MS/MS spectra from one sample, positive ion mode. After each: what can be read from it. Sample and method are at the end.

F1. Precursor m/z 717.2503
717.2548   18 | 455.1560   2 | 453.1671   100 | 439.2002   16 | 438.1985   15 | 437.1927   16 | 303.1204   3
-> Tentative formulas, best first: C32H46O16P+, score 0.18; C37H42NaO13+, score 0.09. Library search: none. RT 36 s.

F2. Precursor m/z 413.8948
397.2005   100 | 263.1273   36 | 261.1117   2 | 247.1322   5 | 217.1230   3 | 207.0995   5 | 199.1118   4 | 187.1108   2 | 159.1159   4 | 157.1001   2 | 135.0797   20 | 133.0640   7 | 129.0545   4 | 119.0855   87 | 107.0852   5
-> Small ions: 119.0855 C9H11+, 107.0852 C8H11+. No formula scored well. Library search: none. RT 54 s.

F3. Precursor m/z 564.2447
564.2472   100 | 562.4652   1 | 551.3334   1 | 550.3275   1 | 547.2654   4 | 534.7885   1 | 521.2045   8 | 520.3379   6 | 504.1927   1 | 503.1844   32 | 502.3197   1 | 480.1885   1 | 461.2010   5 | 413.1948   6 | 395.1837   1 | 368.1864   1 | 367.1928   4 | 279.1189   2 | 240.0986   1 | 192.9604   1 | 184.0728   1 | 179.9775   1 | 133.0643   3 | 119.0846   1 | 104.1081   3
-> Tentative formulas, best first: C25H42NO11S+, score 0.15. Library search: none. RT 77 s.

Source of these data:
Species: Mus musculus
Treatment: high-fat diet
Strain: C57BL/6
Material: plasma
Time: 16 weeks of age
Project: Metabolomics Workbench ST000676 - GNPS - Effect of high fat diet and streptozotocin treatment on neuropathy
